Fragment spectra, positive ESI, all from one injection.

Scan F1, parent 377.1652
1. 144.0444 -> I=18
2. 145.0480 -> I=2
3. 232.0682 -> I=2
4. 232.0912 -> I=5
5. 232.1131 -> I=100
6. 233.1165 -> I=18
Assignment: Tentatively O=C(Oc1cccc2cccnc12)c1cn(CCCCCF)c2ccccc12 (C23H21FN2O2, [M+H]+). (p = 0.63). Retention 702 s.
Assigned peaks: 144.0444: C9H6NO+
Possible structures for C23H21FN2O2 [M+H]+ (probability): 0.63 O=C(Oc1cccc2cccnc12)c1cn(CCCCCF)c2ccccc12; 0.37 other

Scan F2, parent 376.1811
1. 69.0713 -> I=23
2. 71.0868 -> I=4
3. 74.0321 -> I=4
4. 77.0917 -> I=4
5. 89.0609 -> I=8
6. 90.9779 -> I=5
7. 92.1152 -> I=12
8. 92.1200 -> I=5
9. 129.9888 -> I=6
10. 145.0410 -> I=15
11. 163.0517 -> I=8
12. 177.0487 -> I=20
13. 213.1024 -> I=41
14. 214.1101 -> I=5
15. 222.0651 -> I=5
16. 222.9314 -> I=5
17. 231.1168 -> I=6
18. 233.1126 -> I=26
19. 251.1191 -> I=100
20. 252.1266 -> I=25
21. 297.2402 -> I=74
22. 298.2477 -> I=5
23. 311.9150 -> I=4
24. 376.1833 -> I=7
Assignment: Fragments with one fitting formula: 89.0609 C4H9O2+, 69.0713 C5H9+. Formula: undetermined. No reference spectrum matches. Retention 717 s.

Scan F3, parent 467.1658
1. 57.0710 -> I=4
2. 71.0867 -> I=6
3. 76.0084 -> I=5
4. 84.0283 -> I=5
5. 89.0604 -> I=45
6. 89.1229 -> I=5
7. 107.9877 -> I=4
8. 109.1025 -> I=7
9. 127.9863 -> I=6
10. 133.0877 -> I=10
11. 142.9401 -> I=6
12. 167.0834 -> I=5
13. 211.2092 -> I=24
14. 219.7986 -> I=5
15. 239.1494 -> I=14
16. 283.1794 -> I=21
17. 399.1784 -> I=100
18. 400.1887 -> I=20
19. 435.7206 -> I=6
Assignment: Fragments with one fitting formula: 109.1025 C8H13+, 89.0604 C4H9O2+, 71.0867 C5H11+. Often a marker: 89.0604 (polyethylene glycol unit); isomers are possible. Formula: undetermined. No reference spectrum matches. Retention 718 s.

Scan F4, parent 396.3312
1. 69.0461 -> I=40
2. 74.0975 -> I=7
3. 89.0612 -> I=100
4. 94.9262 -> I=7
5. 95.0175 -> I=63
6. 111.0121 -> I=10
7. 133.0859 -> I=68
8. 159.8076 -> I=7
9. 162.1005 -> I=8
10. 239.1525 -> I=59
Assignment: Fragments with one fitting formula: 89.0612 C4H9O2+, 74.0975 C4H12N+, 69.0461 C3H5N2+. Often a marker: 89.0612 (polyethylene glycol unit); isomers are possible. Formula: undetermined. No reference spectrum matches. Retention 720 s.

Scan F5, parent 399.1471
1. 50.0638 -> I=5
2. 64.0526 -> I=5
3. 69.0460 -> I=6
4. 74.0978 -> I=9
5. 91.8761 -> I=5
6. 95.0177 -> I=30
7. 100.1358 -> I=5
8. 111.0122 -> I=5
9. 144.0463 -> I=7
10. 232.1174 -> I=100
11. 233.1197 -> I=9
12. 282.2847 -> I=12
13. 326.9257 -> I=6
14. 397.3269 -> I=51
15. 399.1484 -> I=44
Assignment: Fragments with one fitting formula: 74.0978 C4H12N+, 69.0460 C3H5N2+. Formula: undetermined. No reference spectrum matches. Retention 703 s.

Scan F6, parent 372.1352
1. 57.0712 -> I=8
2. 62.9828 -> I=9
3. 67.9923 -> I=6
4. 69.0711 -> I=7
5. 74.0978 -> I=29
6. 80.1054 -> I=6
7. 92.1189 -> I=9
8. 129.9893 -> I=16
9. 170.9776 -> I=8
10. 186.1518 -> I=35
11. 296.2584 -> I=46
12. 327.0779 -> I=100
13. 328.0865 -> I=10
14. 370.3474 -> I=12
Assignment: Neutral losses: C2H7N to 327.0779. Fragments with one fitting formula: 74.0978 C4H12N+, 69.0711 C5H9+, 57.0712 C4H9+. Formula: undetermined. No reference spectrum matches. Retention 706 s.

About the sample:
Source given for the study: Law enforcement seizures, Powder
Study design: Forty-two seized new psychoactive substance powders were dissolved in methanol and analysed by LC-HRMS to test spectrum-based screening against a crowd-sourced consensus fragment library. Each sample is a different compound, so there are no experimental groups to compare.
Extract: methanol
Material: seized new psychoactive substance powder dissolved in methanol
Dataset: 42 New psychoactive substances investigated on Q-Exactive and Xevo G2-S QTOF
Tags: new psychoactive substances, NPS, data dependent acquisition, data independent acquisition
